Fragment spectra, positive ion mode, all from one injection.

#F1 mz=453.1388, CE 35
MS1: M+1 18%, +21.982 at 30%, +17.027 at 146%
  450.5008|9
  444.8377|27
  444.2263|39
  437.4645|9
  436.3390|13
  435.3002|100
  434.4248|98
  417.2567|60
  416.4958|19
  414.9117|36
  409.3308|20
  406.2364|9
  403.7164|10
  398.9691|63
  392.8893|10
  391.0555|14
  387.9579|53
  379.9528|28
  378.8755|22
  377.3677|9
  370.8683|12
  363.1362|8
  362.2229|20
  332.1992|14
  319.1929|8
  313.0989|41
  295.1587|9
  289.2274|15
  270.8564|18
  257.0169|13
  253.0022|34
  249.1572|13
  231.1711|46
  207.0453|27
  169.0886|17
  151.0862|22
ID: Best ion formula, uncertain: C21H25O11+. Some main peaks are unassigned, so the spectrum may be mixed. Eluted at 2666 s.

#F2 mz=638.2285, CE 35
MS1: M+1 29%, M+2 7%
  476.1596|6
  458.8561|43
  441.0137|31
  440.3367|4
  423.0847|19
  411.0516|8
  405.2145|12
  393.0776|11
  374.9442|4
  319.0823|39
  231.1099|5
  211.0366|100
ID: Best ion formula, uncertain: C26H40NO17+. This scan alone may not settle the call. Some main peaks are unassigned, so the spectrum may be mixed. Eluted at 2616 s.

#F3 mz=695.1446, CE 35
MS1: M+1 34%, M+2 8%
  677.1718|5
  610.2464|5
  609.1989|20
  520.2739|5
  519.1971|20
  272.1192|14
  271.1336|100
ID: Tentative formulas, best first: C22H37N2O19P2+, score 0.15. Eluted at 2685 s.

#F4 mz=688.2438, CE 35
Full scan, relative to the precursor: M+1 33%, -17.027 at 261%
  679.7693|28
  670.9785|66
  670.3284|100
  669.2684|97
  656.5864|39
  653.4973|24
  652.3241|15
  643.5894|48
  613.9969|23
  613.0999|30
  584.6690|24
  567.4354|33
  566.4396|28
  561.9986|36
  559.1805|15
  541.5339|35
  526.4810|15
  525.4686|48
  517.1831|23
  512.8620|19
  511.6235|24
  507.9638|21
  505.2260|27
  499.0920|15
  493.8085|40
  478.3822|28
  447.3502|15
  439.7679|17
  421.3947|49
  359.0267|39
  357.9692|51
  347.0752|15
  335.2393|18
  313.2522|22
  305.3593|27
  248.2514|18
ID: Best ion formula, uncertain: C30H42NO17+. Some main peaks are unassigned, so the spectrum may be mixed. Eluted at 2626 s.

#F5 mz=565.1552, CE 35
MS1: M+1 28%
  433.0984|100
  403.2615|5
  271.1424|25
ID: Best ion formula, uncertain: C26H29O14+. Eluted at 2703 s.
Peak formulas, by exact mass: 433.0984 C17H21O13+ (loss of C9H8O)
Ranked candidates for C26H28O14 [M+H]+: Schaftoside, O=c1cc(-c2ccc(O)cc2)oc2c(C3OCC(O)C(O)C3O)c(O)c(C3OC(CO)C(O)C(O)C3O)c(O)c12, p=26% | Isoschaftoside, O=c1cc(-c2ccc(O)cc2)oc2c(C3OC(CO)C(O)C(O)C3O)c(O)c(C3OCC(O)C(O)C3O)c(O)c12, p=3% | other, p=71%

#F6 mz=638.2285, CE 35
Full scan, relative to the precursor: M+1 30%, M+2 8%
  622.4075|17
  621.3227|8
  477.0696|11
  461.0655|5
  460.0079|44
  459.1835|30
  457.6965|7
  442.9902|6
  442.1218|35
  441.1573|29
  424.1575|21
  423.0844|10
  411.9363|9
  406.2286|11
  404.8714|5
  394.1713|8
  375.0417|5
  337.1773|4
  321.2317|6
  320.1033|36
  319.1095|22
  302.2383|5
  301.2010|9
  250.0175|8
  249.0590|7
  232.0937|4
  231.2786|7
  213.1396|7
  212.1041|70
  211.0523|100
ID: Best ion formula, uncertain: C26H40NO17+. This scan alone may not settle the call. Eluted at 2621 s.

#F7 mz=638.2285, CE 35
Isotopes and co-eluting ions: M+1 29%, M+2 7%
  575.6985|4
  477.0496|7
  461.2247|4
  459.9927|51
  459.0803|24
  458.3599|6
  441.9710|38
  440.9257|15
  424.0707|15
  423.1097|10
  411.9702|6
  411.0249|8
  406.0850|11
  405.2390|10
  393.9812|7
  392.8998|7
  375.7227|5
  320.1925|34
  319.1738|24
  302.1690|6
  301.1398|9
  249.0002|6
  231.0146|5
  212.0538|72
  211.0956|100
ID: Best ion formula, uncertain: C26H40NO17+. Eluted at 2616 s.

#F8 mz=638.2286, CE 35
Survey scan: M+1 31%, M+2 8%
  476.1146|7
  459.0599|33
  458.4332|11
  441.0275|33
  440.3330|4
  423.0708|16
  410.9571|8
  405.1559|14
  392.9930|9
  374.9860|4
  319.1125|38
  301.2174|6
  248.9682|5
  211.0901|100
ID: Best ion formula, uncertain: C26H40NO17+. This scan alone may not settle the call. Eluted at 2608 s.

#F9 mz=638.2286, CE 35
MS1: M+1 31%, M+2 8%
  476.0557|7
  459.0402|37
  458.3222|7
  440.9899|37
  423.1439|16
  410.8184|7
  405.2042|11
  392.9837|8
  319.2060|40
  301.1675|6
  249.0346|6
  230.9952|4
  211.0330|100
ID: Best ion formula, uncertain: C26H40NO17+. This scan alone may not settle the call. Eluted at 2608 s.
Peak formulas, by exact mass: 319.2060 C23H27O+

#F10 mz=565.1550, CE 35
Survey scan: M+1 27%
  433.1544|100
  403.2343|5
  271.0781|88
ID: Best ion formula, uncertain: C26H29O14+. This scan alone may not settle the call. Some main peaks are unassigned, so the spectrum may be mixed. Eluted at 2710 s.

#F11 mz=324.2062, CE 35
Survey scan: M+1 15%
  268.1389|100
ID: Composition C20H26N3O+; not identified further. This scan alone may not settle the call. Some main peaks are unassigned, so the spectrum may be mixed. Eluted at 2661 s.

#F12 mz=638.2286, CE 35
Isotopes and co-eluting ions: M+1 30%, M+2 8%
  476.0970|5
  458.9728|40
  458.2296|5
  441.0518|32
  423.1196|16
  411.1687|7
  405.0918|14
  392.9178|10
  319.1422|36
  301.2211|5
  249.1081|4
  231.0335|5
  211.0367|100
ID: Best ion formula, uncertain: C26H40NO17+. This scan alone may not settle the call. Some main peaks are unassigned, so the spectrum may be mixed. Eluted at 2612 s.

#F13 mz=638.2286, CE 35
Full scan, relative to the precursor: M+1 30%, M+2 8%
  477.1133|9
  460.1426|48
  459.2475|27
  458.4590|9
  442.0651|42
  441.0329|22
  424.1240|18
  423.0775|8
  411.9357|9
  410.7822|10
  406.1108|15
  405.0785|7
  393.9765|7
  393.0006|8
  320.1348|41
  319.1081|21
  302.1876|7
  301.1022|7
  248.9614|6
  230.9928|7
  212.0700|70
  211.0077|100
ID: Best ion formula, uncertain: C26H40NO17+. This scan alone may not settle the call. Eluted at 2613 s.
Peak formulas, by exact mass: 211.0077 C5H7O9+ | 212.0700 C13H10NO2+ | 301.1022 C24H13+ | 320.1348 C13H22NO8+ | 406.1108 C16H22O12+• | 423.0775 C15H19O14+ | 459.2475 C22H37NO9+•

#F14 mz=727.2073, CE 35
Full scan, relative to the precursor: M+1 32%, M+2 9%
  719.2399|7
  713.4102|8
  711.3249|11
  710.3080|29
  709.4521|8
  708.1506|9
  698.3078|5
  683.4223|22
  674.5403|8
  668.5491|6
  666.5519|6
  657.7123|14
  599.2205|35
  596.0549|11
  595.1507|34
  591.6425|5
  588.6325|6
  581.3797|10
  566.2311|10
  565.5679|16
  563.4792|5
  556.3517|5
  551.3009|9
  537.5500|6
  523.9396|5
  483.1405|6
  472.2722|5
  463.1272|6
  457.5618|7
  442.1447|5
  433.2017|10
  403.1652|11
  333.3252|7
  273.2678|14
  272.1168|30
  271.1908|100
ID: Tentative formulas, best first: C24H43N2O21S+, score 0.36. Eluted at 2648 s.

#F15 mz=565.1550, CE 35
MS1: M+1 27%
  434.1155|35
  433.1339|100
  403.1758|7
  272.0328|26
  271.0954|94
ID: Best ion formula, uncertain: C26H29O14+. This scan alone may not settle the call. Eluted at 2711 s.
Peak formulas, by exact mass: 271.0954 C16H15O4+ | 272.0328 C14H8O6+• | 403.1758 C22H27O7+ (loss of C4H2O7) | 433.1339 C18H25O12+ (loss of C8H4O2)

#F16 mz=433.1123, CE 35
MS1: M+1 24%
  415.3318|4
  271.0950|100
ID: Best ion formula, uncertain: C21H21O10+. This scan alone may not settle the call. Eluted at 2685 s.

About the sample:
Listed for the study as a whole: Petroselinum crispum, blank sample
Mass spectrometer: LTQ-FT (Thermo Fisher Scientific)
This injection: tissue: root; organism: Petroselinum crispum; treatment: cultivation shelf grown
Project: LC-MS analysis of parsley
